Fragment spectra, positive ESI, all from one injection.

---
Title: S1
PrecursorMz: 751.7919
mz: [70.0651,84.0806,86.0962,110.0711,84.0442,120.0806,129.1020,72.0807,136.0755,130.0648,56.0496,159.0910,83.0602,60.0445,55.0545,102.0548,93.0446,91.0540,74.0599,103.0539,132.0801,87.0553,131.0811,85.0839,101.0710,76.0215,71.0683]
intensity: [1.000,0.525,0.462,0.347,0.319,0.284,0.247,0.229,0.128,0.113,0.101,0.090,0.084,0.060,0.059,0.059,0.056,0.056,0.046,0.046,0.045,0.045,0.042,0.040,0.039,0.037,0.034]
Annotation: Fragments with one fitting formula: 159.0910 C10H11N2+, 136.0755 C8H10NO+, 130.0648 C9H8N+, 129.1020 C6H13N2O+, 120.0806 C8H10N+, 110.0711 C5H8N3+, 102.0548 C4H8NO2+, 93.0446 C5H5N2+, 91.0540 C7H7+, 86.0962 C5H12N+, 84.0806 C5H10N+, 84.0442 C4H6NO+, 83.0602 C4H7N2+, 72.0807 C4H10N+, 70.0651 C4H8N+, 60.0445 C2H6NO+, 56.0496 C3H6N+, 55.0545 C4H7+. No formula scored well. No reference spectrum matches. Retention time: 294 s.

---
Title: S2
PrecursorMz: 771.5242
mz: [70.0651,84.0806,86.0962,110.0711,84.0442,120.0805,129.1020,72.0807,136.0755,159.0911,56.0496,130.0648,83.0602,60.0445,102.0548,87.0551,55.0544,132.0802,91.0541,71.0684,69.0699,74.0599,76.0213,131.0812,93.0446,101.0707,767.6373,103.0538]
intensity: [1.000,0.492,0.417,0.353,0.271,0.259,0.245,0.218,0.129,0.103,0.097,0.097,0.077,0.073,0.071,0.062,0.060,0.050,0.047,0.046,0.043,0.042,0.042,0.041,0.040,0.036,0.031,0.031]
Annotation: Fragments with one fitting formula: 159.0911 C10H11N2+, 136.0755 C8H10NO+, 130.0648 C9H8N+, 129.1020 C6H13N2O+, 120.0805 C8H10N+, 110.0711 C5H8N3+, 102.0548 C4H8NO2+, 87.0551 C3H7N2O+, 86.0962 C5H12N+, 84.0806 C5H10N+, 84.0442 C4H6NO+, 83.0602 C4H7N2+, 72.0807 C4H10N+, 70.0651 C4H8N+, 60.0445 C2H6NO+, 56.0496 C3H6N+, 55.0544 C4H7+. No formula scored well. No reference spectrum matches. Retention time: 294 s.

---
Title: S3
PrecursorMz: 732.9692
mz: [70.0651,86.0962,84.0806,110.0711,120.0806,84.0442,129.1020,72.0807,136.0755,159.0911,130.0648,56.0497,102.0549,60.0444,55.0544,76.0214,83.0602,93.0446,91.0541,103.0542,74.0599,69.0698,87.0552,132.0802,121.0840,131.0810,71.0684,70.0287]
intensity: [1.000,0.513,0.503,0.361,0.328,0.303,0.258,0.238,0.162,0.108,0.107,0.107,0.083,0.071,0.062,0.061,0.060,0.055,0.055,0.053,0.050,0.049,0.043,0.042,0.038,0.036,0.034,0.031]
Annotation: Fragments with one fitting formula: 159.0911 C10H11N2+, 136.0755 C8H10NO+, 130.0648 C9H8N+, 129.1020 C6H13N2O+, 120.0806 C8H10N+, 110.0711 C5H8N3+, 103.0542 C8H7+, 102.0549 C4H8NO2+, 93.0446 C5H5N2+, 91.0541 C7H7+, 86.0962 C5H12N+, 84.0806 C5H10N+, 84.0442 C4H6NO+, 83.0602 C4H7N2+, 74.0599 C3H8NO+, 72.0807 C4H10N+, 70.0651 C4H8N+, 60.0444 C2H6NO+, 56.0497 C3H6N+, 55.0544 C4H7+. No formula scored well. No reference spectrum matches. Retention time: 294 s.

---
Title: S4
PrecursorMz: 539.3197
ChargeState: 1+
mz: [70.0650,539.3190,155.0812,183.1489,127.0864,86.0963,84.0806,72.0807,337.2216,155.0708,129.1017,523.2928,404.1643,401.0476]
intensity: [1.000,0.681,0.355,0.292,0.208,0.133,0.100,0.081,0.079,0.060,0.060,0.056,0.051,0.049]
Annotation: Ion formula probably C25H43N6O7+. Class: Polypeptides. Estimated probability 0.62. Retention time: 229 s.
Peak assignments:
539.3190 C25H43N6O7+ precursor
337.2216 C16H33O7+
183.1489 C10H19N2O+
155.0812 C7H11N2O2+
155.0708 C8H11O3+
129.1017 C6H13N2O+
127.0864 C6H11N2O+
86.0963 C5H12N+
84.0806 C5H10N+
72.0807 C4H10N+
70.0650 C4H8N+

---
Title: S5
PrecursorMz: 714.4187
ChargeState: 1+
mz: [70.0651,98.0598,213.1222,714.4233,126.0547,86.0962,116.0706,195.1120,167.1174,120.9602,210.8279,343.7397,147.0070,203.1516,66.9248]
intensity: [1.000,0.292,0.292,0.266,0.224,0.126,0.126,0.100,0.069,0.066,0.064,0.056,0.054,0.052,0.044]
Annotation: Fragments with one fitting formula: 167.1174 C9H15N2O+, 126.0547 C6H8NO2+, 116.0706 C5H10NO2+, 98.0598 C5H8NO+, 86.0962 C5H12N+, 70.0651 C4H8N+. No formula scored well. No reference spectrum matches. Retention time: 228 s.

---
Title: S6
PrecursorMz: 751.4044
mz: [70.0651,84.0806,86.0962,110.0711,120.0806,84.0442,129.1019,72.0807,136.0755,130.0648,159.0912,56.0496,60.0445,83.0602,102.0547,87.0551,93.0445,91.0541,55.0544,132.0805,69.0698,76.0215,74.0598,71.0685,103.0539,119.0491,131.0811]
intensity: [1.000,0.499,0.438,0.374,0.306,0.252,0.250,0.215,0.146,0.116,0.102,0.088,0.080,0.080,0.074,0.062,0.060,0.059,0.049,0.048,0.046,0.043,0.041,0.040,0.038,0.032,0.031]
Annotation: Fragments with one fitting formula: 159.0912 C10H11N2+, 136.0755 C8H10NO+, 130.0648 C9H8N+, 129.1019 C6H13N2O+, 120.0806 C8H10N+, 110.0711 C5H8N3+, 102.0547 C4H8NO2+, 93.0445 C5H5N2+, 91.0541 C7H7+, 87.0551 C3H7N2O+, 86.0962 C5H12N+, 84.0806 C5H10N+, 84.0442 C4H6NO+, 83.0602 C4H7N2+, 72.0807 C4H10N+, 70.0651 C4H8N+, 60.0445 C2H6NO+, 56.0496 C3H6N+. No formula scored well. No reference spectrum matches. Retention time: 294 s.

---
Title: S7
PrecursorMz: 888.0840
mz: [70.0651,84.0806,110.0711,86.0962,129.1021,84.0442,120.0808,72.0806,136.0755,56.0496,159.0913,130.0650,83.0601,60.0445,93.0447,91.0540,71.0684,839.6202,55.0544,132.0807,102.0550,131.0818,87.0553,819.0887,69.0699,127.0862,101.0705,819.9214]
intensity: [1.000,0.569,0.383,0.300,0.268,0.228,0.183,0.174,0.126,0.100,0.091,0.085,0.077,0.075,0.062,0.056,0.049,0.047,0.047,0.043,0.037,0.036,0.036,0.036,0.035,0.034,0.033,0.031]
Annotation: Fragments with one fitting formula: 159.0913 C10H11N2+, 136.0755 C8H10NO+, 130.0650 C9H8N+, 129.1021 C6H13N2O+, 120.0808 C8H10N+, 110.0711 C5H8N3+, 93.0447 C5H5N2+, 91.0540 C7H7+, 86.0962 C5H12N+, 84.0806 C5H10N+, 84.0442 C4H6NO+, 83.0601 C4H7N2+, 72.0806 C4H10N+, 70.0651 C4H8N+, 60.0445 C2H6NO+, 56.0496 C3H6N+. No formula scored well. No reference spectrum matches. Retention time: 295 s.

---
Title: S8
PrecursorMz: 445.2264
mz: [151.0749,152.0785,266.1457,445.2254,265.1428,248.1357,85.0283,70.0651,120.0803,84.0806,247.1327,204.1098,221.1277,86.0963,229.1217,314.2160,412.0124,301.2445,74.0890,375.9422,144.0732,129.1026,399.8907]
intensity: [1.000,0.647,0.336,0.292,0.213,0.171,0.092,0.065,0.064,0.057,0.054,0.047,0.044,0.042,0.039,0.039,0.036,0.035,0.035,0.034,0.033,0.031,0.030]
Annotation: Likely formula C21H30O9 ([M+NH4]+, ion C21H34NO9+). The selected precursor is its M+1 isotope peak. Estimated probability 0.88. Retention time: 276 s.

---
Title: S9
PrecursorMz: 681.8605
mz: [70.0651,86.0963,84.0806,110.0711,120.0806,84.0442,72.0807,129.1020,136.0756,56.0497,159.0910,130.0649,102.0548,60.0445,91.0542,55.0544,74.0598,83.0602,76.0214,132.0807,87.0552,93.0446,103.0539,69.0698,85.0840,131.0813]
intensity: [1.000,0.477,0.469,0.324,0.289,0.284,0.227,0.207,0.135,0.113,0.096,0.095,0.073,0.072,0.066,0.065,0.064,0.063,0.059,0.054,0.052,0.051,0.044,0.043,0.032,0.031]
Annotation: Fragments with one fitting formula: 159.0910 C10H11N2+, 136.0756 C8H10NO+, 132.0807 C9H10N+, 130.0649 C9H8N+, 129.1020 C6H13N2O+, 120.0806 C8H10N+, 110.0711 C5H8N3+, 102.0548 C4H8NO2+, 93.0446 C5H5N2+, 91.0542 C7H7+, 87.0552 C3H7N2O+, 86.0963 C5H12N+, 84.0806 C5H10N+, 84.0442 C4H6NO+, 83.0602 C4H7N2+, 74.0598 C3H8NO+, 72.0807 C4H10N+, 70.0651 C4H8N+, 60.0445 C2H6NO+, 56.0497 C3H6N+, 55.0544 C4H7+. No formula scored well. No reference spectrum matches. Retention time: 294 s.

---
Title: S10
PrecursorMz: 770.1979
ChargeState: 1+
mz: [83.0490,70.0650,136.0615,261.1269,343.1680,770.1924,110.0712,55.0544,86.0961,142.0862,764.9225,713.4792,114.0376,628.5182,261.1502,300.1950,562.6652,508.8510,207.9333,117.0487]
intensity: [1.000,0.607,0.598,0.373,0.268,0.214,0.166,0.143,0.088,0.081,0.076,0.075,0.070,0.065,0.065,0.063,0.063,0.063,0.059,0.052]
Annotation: Fragments with one fitting formula: 142.0862 C7H12NO2+, 136.0615 C5H6N5+, 110.0712 C5H8N3+, 86.0961 C5H12N+, 83.0490 C5H7O+, 70.0650 C4H8N+, 55.0544 C4H7+. No formula scored well. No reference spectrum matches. Retention time: 251 s.

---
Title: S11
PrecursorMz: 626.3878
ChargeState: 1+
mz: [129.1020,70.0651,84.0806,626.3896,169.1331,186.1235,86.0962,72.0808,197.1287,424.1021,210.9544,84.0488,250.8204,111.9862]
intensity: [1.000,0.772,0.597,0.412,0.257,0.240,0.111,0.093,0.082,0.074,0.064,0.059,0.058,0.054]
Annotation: Likely formula C29H51N7O8 ([M+H]+, ion C29H52N7O8+). Estimated probability 0.72. Retention time: 242 s.
Peak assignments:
626.3896 C29H52N7O8+ precursor
197.1287 C10H17N2O2+
186.1235 C8H16N3O2+
169.1331 C9H17N2O+
129.1020 C6H13N2O+
86.0962 C5H12N+
84.0806 C5H10N+
72.0808 C4H10N+
70.0651 C4H8N+

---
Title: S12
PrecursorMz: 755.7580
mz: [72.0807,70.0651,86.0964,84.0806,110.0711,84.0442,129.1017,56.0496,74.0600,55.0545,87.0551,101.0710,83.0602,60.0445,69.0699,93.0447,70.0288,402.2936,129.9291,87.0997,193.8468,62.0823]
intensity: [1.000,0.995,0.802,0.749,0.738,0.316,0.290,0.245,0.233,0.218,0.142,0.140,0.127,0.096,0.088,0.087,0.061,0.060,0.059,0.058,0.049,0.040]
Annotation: Fragments with one fitting formula: 129.1017 C6H13N2O+, 110.0711 C5H8N3+, 101.0710 C4H9N2O+, 93.0447 C5H5N2+, 87.0551 C3H7N2O+, 86.0964 C5H12N+, 84.0806 C5H10N+, 84.0442 C4H6NO+, 83.0602 C4H7N2+, 74.0600 C3H8NO+, 72.0807 C4H10N+, 70.0651 C4H8N+, 70.0288 C3H4NO+, 69.0699 C5H9+, 60.0445 C2H6NO+, 56.0496 C3H6N+, 55.0545 C4H7+. No formula scored well. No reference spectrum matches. Retention time: 251 s.

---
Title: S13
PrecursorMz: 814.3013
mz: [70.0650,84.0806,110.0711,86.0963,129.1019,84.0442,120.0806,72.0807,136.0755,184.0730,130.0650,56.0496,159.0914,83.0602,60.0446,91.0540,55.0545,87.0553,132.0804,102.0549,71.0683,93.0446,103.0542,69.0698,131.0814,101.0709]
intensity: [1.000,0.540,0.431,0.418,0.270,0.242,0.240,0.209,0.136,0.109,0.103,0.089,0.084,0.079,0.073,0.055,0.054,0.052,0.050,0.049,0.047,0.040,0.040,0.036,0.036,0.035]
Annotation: Fragments with one fitting formula: 159.0914 C10H11N2+, 136.0755 C8H10NO+, 130.0650 C9H8N+, 129.1019 C6H13N2O+, 120.0806 C8H10N+, 110.0711 C5H8N3+, 91.0540 C7H7+, 87.0553 C3H7N2O+, 86.0963 C5H12N+, 84.0806 C5H10N+, 84.0442 C4H6NO+, 83.0602 C4H7N2+, 72.0807 C4H10N+, 70.0650 C4H8N+, 60.0446 C2H6NO+, 56.0496 C3H6N+, 55.0545 C4H7+. No formula scored well. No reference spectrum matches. Retention time: 295 s.

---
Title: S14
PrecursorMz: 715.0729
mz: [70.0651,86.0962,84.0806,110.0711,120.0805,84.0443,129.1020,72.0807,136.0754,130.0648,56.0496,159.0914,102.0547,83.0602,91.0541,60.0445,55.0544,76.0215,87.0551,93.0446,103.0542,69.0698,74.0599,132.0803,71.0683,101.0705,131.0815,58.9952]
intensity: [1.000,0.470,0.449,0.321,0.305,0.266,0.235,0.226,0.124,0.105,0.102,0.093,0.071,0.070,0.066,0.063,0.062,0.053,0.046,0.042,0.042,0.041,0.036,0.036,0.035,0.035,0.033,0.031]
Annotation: Fragments with one fitting formula: 159.0914 C10H11N2+, 136.0754 C8H10NO+, 130.0648 C9H8N+, 129.1020 C6H13N2O+, 120.0805 C8H10N+, 110.0711 C5H8N3+, 102.0547 C4H8NO2+, 91.0541 C7H7+, 86.0962 C5H12N+, 84.0806 C5H10N+, 84.0443 C4H6NO+, 83.0602 C4H7N2+, 72.0807 C4H10N+, 70.0651 C4H8N+, 60.0445 C2H6NO+, 56.0496 C3H6N+, 55.0544 C4H7+. No formula scored well. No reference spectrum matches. Retention time: 294 s.

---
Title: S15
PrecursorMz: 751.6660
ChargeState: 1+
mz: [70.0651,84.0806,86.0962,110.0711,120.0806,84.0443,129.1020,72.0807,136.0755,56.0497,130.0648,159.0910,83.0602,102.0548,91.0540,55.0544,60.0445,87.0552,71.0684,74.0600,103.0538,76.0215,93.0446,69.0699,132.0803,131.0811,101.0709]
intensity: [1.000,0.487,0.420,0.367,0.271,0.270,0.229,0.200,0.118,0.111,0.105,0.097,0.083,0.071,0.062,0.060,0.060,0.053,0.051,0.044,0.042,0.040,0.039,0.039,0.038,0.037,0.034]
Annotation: Fragments with one fitting formula: 159.0910 C10H11N2+, 136.0755 C8H10NO+, 130.0648 C9H8N+, 129.1020 C6H13N2O+, 120.0806 C8H10N+, 110.0711 C5H8N3+, 102.0548 C4H8NO2+, 91.0540 C7H7+, 87.0552 C3H7N2O+, 86.0962 C5H12N+, 84.0806 C5H10N+, 84.0443 C4H6NO+, 83.0602 C4H7N2+, 72.0807 C4H10N+, 70.0651 C4H8N+, 60.0445 C2H6NO+, 56.0497 C3H6N+, 55.0544 C4H7+. No formula scored well. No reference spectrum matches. Retention time: 294 s.

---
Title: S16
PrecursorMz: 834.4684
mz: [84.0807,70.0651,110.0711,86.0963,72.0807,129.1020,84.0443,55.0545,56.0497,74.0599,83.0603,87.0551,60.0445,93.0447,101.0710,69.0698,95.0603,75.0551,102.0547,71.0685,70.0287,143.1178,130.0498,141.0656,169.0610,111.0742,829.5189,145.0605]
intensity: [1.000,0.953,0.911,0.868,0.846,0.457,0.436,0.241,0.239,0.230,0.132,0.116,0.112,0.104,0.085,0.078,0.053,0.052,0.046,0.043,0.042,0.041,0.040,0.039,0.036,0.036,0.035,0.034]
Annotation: Fragments with one fitting formula: 129.1020 C6H13N2O+, 110.0711 C5H8N3+, 101.0710 C4H9N2O+, 95.0603 C5H7N2+, 93.0447 C5H5N2+, 87.0551 C3H7N2O+, 86.0963 C5H12N+, 84.0807 C5H10N+, 84.0443 C4H6NO+, 83.0603 C4H7N2+, 75.0551 C2H7N2O+, 74.0599 C3H8NO+, 72.0807 C4H10N+, 70.0651 C4H8N+, 69.0698 C5H9+, 60.0445 C2H6NO+, 56.0497 C3H6N+, 55.0545 C4H7+. No formula scored well. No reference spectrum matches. Retention time: 249 s.

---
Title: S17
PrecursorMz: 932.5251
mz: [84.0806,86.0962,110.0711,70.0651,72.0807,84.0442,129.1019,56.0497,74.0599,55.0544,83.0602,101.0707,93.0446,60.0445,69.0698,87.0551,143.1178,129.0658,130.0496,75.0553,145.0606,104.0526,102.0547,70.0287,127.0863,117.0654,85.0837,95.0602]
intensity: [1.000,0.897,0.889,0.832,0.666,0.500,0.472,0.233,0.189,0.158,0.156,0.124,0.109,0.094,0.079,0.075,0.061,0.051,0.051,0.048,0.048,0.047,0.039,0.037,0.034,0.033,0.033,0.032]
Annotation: Fragments with one fitting formula: 143.1178 C7H15N2O+, 130.0496 C5H8NO3+, 129.1019 C6H13N2O+, 129.0658 C5H9N2O2+, 110.0711 C5H8N3+, 101.0707 C4H9N2O+, 93.0446 C5H5N2+, 87.0551 C3H7N2O+, 86.0962 C5H12N+, 84.0806 C5H10N+, 84.0442 C4H6NO+, 83.0602 C4H7N2+, 74.0599 C3H8NO+, 72.0807 C4H10N+, 70.0651 C4H8N+, 69.0698 C5H9+, 60.0445 C2H6NO+, 56.0497 C3H6N+, 55.0544 C4H7+. No formula scored well. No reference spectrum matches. Retention time: 247 s.

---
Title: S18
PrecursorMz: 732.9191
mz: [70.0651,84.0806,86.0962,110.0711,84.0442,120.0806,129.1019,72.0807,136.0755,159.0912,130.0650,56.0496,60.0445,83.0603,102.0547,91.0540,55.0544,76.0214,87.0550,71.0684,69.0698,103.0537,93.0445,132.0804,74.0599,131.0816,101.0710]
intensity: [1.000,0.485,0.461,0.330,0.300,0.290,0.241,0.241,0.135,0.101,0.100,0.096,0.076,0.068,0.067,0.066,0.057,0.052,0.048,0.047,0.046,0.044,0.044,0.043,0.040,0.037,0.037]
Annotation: Fragments with one fitting formula: 159.0912 C10H11N2+, 136.0755 C8H10NO+, 130.0650 C9H8N+, 129.1019 C6H13N2O+, 120.0806 C8H10N+, 110.0711 C5H8N3+, 102.0547 C4H8NO2+, 91.0540 C7H7+, 86.0962 C5H12N+, 84.0806 C5H10N+, 84.0442 C4H6NO+, 83.0603 C4H7N2+, 72.0807 C4H10N+, 70.0651 C4H8N+, 60.0445 C2H6NO+, 56.0496 C3H6N+, 55.0544 C4H7+. No formula scored well. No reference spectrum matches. Retention time: 295 s.

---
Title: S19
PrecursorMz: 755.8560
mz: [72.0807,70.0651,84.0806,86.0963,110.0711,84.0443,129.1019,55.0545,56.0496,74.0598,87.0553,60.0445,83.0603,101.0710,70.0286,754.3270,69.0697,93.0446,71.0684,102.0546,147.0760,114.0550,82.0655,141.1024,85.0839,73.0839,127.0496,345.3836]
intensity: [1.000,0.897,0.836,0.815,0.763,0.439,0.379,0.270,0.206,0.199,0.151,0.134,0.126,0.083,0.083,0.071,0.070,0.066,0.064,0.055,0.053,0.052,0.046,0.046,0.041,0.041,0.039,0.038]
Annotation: Fragments with one fitting formula: 147.0760 C5H11N2O3+, 129.1019 C6H13N2O+, 114.0550 C5H8NO2+, 110.0711 C5H8N3+, 102.0546 C4H8NO2+, 101.0710 C4H9N2O+, 93.0446 C5H5N2+, 87.0553 C3H7N2O+, 86.0963 C5H12N+, 84.0806 C5H10N+, 84.0443 C4H6NO+, 83.0603 C4H7N2+, 74.0598 C3H8NO+, 72.0807 C4H10N+, 70.0651 C4H8N+, 70.0286 C3H4NO+, 69.0697 C5H9+, 60.0445 C2H6NO+, 56.0496 C3H6N+, 55.0545 C4H7+. No formula scored well. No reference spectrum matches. Retention time: 249 s.

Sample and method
Sample origin: Mus musculus
Mass spectrometer: Q Exactive
Data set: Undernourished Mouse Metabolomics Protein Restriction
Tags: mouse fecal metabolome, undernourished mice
